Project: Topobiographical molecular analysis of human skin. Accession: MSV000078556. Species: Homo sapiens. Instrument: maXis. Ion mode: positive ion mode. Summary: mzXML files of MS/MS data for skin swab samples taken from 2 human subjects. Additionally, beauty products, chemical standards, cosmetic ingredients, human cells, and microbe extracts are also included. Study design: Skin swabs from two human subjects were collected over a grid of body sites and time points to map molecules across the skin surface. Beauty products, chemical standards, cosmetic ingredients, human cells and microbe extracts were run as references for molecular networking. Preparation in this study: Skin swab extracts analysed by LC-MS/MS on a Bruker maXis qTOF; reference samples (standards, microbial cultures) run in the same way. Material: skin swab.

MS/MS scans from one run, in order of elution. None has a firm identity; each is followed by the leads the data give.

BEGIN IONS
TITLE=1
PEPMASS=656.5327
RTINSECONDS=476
133.084 5
134.085 1
177.111 4
201.105 1
221.135 4 C10H21O5+
222.141 2
283.168 1
309.189 2 C14H29O7+
313.308 4 C20H41O2+
314.315 2
327.198 1
357.335 3 C22H45O3+
358.333 2 C21H44NO3+
415.255 4 C18H39O10+
489.412 1
507.419 2 C28H59O7+
595.475 1
639.504 35 C34H71O10+ (NH3 lost)
640.508 12
641.503 3
653.440 2
656.530 100 precursor
END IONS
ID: C34H74NO10+; most likely C34H70O10 as [M+NH4]+. No structure assigned.
Structure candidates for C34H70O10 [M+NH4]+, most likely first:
  CCCCCCCCCCCCCCCCOCCOCCOCCOCCOCCOCCOCCOCCOCCO: 0.51
  not listed: 0.49

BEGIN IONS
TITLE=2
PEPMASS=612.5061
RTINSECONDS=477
105.034 3
133.085 8
177.087 4
177.110 6
183.099 3 C10H15O3+
221.135 5
265.161 3 C12H25O6+
269.277 4
309.186 3
313.307 10 C20H41O2+
357.338 6
358.345 3
371.226 9 C16H35O9+
372.231 3
377.191 5
463.396 3 C26H55O6+
595.349 3
595.476 67 C32H67O9+ (NH3 lost)
596.479 27
597.487 8
609.425 3
612.504 100 precursor
END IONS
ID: Tentative composition C32H70NO9+. This ion alone may not settle the call.

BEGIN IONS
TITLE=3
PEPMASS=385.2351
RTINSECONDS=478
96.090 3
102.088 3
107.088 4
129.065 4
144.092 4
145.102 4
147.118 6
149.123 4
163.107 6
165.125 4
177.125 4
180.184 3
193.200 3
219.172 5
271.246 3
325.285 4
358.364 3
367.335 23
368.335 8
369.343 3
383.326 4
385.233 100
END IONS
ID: Composition C22H34NaO4+; not identified further. This ion alone may not settle the call.

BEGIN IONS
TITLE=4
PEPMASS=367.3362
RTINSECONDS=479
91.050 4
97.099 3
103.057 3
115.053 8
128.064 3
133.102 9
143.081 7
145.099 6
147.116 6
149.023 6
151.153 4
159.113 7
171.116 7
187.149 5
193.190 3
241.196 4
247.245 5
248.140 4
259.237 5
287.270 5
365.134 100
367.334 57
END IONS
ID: Tentative composition C27H43+. This scan alone may not settle the call. Some main peaks are unassigned, so the spectrum may be mixed.

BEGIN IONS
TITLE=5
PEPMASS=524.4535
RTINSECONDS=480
133.085 9
177.111 8
221.137 3
269.284 3
283.174 25 C12H27O7+
313.309 8
357.332 3
463.395 2
507.425 100 C28H59O7+ (NH3 lost)
508.428 30
509.432 8
524.450 21 precursor
END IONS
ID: [M+NH4]+ of C28H58O7; a weak lead is CCCCCCCCCCCCCCCCOCCOCCOCCOCCOCCOCCO or something close to it.
Structure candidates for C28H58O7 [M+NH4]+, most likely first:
  CCCCCCCCCCCCCCCCOCCOCCOCCOCCOCCOCCO: 0.53
  not listed: 0.47

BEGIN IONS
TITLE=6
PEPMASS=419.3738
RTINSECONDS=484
107.068 18 C4H11O3+
127.149 12 C9H19+
129.083 8
133.084 54
134.086 11
139.011 10
151.095 17 C6H15O4+
173.129 7
177.112 16
178.117 8
195.121 100 C8H19O5+
196.123 25
251.043 10
261.185 7
313.306 8 C20H41O2+
314.304 9
375.344 9 C22H47O4+ (C2H4O lost)
389.776 9
401.219 21
402.213 12
417.187 25
419.372 91 precursor
END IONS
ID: C24H51O5+; most likely C24H50O5 as [M+H]+. No structure assigned. This scan alone may not settle the call.
Structure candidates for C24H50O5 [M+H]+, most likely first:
  2-[2-[2-(2-hexadecoxyethoxy)ethoxy]ethoxy]ethanol, CCCCCCCCCCCCCCCCOCCOCCOCCOCCO: 0.28
  2-[2-[2-(2-hexadecan-6-yloxyethoxy)ethoxy]ethoxy]ethanol, CCCCCCCCCCC(CCCCC)OCCOCCOCCOCCO: 0.04
  CCCCCCC(CCC(CC)CCCC)OCCOCCOCCOCCO: 0.04
  2-[2-[2-(2-hexadecan-5-yloxyethoxy)ethoxy]ethoxy]ethanol, CCCCCCCCCCCC(CCCC)OCCOCCOCCOCCO: 0.03
  not listed: 0.61

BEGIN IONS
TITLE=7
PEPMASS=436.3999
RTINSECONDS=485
107.048 6 C7H7O+
107.083 6 C8H11+
121.062 6
133.084 20
134.087 6
148.124 7
151.098 6
153.035 6
155.009 10
177.112 14
195.120 45 C8H19O5+
196.122 9
205.199 6
211.157 8
313.313 18
357.344 8
375.346 6 C22H47O4+ (C2H7NO lost)
377.356 6
399.238 9
419.372 100 C24H51O5+ (NH3 lost)
420.374 27
421.363 8
END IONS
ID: Likely 2-[2-[2-(2-hexadecoxyethoxy)ethoxy]ethoxy]ethanol, CCCCCCCCCCCCCCCCOCCOCCOCCOCCO or a close isomer (C24H50O5, [M+NH4]+).
Structure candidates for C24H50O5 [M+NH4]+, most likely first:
  2-[2-[2-(2-hexadecoxyethoxy)ethoxy]ethoxy]ethanol, CCCCCCCCCCCCCCCCOCCOCCOCCOCCO: 0.71
  not listed: 0.29

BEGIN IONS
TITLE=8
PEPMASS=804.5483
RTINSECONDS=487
101.058 28 C5H9O2+
111.042 52 C6H7O2+
129.053 45 C6H9O3+
147.063 14 C6H11O4+
215.128 39 C11H19O4+
301.198 26 C16H29O5+
341.267 45 C20H37O4+
342.269 21
365.135 34
429.245 46
430.254 17
459.321 100
460.325 36
509.322 16
515.324 16 C27H47O9+
555.387 16 C31H55O8+
643.366 21
701.458 19 C41H65O9+
769.508 34 C42H73O12+ (H2O + NH3 lost)
787.518 45 C42H75O13+ (NH3 lost)
788.525 31
804.544 96 precursor
END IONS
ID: Tentative composition C42H78NO13+.

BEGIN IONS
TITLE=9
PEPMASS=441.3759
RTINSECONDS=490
95.084 3 C7H11+
105.068 3 C8H9+
107.086 3 C8H11+
109.099 7 C8H13+
119.084 12 C9H11+
121.100 7 C9H13+
131.082 4
133.101 5 C10H13+
149.094 5 C10H13O+
151.111 5 C10H15O+
157.068 4
177.086 3
187.147 4 C14H19+
189.163 4 C14H21+
242.993 3
283.207 3 C20H27O+
287.805 3
399.300 4
423.077 3
439.355 4
439.395 5
441.370 100 precursor
END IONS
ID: Tentative composition C30H49O2+. This scan alone may not settle the call.

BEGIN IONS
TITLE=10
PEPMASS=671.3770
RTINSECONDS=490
95.083 4
145.120 3 C8H17O2+
147.083 3
177.092 6 C11H13O2+
178.094 5
229.112 4
311.191 3
320.138 3
327.267 3
378.207 3
395.276 5
409.368 3
424.391 3
639.460 3
651.399 4
655.457 4
668.435 4
668.476 6
669.399 4
669.472 4
669.530 4
671.375 100 precursor
END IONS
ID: C36H56NaO10+; most likely C36H56O10 as [M+Na]+. No structure assigned. This ion alone may not settle the call.

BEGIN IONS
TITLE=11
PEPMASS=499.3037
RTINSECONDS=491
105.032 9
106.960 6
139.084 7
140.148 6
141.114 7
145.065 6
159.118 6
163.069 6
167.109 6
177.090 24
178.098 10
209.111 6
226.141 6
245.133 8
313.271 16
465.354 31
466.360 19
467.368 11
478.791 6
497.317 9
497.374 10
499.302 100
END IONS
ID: Composition C28H44NaO6+; not identified further. This ion alone may not settle the call.

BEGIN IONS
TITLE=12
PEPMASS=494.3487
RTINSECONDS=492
105.032 8 C7H5O+
111.085 5
111.110 5
123.045 9 C7H7O2+
125.058 5 C7H9O2+
129.050 5
177.090 100 C11H13O2+
178.093 13
183.080 6 C13H11O+
195.100 4 C11H15O3+
267.150 6
267.254 5
270.331 5
283.228 12
303.197 6 C19H27O3+
311.212 6
323.165 6
355.285 7
386.365 4
477.315 5 C28H45O6+ (NH3 lost)
478.335 5
492.381 7
END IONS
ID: C28H48NO6+; most likely C28H44O6 as [M+NH4]+. No structure assigned. This scan alone may not settle the call.

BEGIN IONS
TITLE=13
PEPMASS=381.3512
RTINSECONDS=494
95.083 6
105.068 18 C8H9+
107.085 8 C8H11+
109.099 7 C8H13+
117.067 6 C9H9+
133.100 18 C10H13+
141.162 32 C10H21+
142.167 7
145.100 27 C11H13+
147.117 10 C11H15+
159.115 28 C12H15+
173.133 8 C13H17+
193.199 6
199.146 6 C15H19+
223.145 15
224.150 8
241.197 7
245.126 8
255.214 8
297.253 9 C22H33+ (C6H12 lost)
315.298 7
381.349 100 precursor
END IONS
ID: Tentative composition C28H45+. This scan alone may not settle the call.

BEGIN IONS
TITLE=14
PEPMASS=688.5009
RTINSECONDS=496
97.100 9 C7H13+
125.095 18 C8H13O+
135.083 6
227.126 90 C12H19O4+
228.131 17
245.137 11 C12H21O5+
325.201 8 C18H29O5+
397.220 100
398.223 21
415.229 91 C21H35O8+
416.232 23
417.234 9
483.366 66 C28H51O6+
484.366 19 C27H50NO6+
485.370 9
653.460 61 C37H65O9+ (H2O + NH3 lost)
654.465 34
671.465 8 C37H67O10+ (NH3 lost)
672.474 9
685.391 25
686.395 7
688.499 11 precursor
END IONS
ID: Composition C37H70NO10+; not identified further.

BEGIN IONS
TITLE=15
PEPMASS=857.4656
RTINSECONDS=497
105.032 3
111.043 3 C6H7O2+
177.090 7 C11H13O2+
178.094 1
201.110 3
313.234 1
369.148 2
377.194 2
423.193 2
481.272 2
513.345 1 C28H49O8+
535.322 3
545.232 4
546.237 2
599.284 2
681.378 1
735.425 2
745.340 4 C37H54NaO14+
746.344 2
853.515 3
854.511 2
857.465 100 precursor
END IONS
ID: Tentative composition C45H70NaO14+. This ion alone may not settle the call.

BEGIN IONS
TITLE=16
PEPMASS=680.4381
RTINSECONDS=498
101.059 8 C5H9O2+
105.032 27 C7H5O+
111.043 10 C6H7O2+
129.052 7 C6H9O3+
177.089 100 C11H13O2+
178.092 22
201.110 8 C10H17O4+
337.103 9
341.267 55 C20H37O4+
342.267 26
365.135 20 C22H21O5+
366.137 7
377.194 46 C21H29O6+
378.199 15
505.244 8
523.261 6
541.373 21 C30H53O8+
542.374 11
663.410 28 C37H59O10+ (NH3 lost)
664.415 11
678.437 6
680.437 44 precursor
END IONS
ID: C37H62NO10+; most likely C37H58O10 as [M+NH4]+. No structure assigned.

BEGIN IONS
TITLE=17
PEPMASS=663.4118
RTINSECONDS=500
105.031 36 C7H5O+
106.036 6
111.043 5 C6H7O2+
123.045 5 C7H7O2+
129.053 6 C6H9O3+
177.091 100 C11H13O2+
178.093 28
201.112 5 C10H17O4+
309.267 6
341.266 98 C20H37O4+
342.270 15
343.275 7
377.195 69 C21H29O6+
378.193 16
379.200 12
456.375 5
505.240 7 C27H37O9+
506.249 5
541.366 20 C30H53O8+
542.374 7
625.464 6
626.463 6
END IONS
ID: Tentative composition C37H59O10+. This ion alone may not settle the call.

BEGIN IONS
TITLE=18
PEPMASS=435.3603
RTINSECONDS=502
129.085 7
133.087 9
137.035 47 C4H10O3P+
141.162 69 C10H21+
155.046 100 C4H12O4P+
156.047 13
223.146 29
224.142 10
231.231 10
277.189 41 C14H30O3P+
278.190 11
293.190 7
295.200 100 C14H32O4P+
296.208 25
317.259 8
353.298 8
417.236 10
417.350 19 C24H50O3P+ (H2O lost)
419.369 13
421.354 12
433.387 12
435.359 35 precursor
END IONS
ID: C24H52O4P+; most likely C24H51O4P as [M+H]+. No structure assigned.

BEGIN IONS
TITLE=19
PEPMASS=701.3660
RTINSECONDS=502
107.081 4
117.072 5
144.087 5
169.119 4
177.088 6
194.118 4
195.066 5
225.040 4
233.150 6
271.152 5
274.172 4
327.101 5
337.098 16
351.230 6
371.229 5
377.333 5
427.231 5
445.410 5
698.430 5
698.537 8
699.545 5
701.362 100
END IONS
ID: Tentative composition C37H58KO10+. This ion alone may not settle the call.

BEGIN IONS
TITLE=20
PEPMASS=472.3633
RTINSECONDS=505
97.062 3
107.048 4
125.059 7 C7H9O2+
135.043 2
153.053 31 C8H9O3+
154.056 4
171.064 100 C8H11O4+
172.067 7
173.069 2
189.074 4
283.188 15 C16H27O4+
284.194 2
395.310 4 C24H43O4+ (C2H7NO2 lost)
END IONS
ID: C26H50NO6+; most likely C26H46O6 as [M+NH4]+. No structure assigned. This scan alone may not settle the call.

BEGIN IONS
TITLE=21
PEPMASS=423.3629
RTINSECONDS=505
107.085 16 C8H11+
109.100 24 C8H13+
119.089 9
121.099 11 C9H13+
133.102 13 C10H13+
147.114 10
149.135 11
163.110 17 C11H15O+
175.019 11
191.141 11 C13H19O+
191.178 20 C14H23+
192.182 13
201.165 14 C15H21+
217.193 12 C16H25+
219.175 18 C15H23O+
271.236 12
327.269 16 C23H35O+ (C7H12 lost)
329.280 11 C23H37O+ (C7H10 lost)
406.351 13
407.329 13 C29H43O+ (CH4 lost)
421.343 20
423.361 100 precursor
END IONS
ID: C30H47O+; most likely C30H46O as [M+H]+. No structure assigned. This scan alone may not settle the call.

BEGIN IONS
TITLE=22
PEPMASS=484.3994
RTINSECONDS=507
99.044 6 C5H7O2+
101.057 5
105.069 4
107.084 3
108.090 3
109.096 3
118.077 3
125.059 3
129.055 6 C6H9O3+
133.100 8 C10H13+
151.112 5 C10H15O+
157.118 3
175.111 21 C12H15O+
193.121 47 C12H17O2+
194.127 6
195.132 4
201.025 5
202.030 4
211.131 100 C12H19O3+
212.134 12
213.026 5
213.139 8
END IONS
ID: Tentative composition C28H54NO5+.
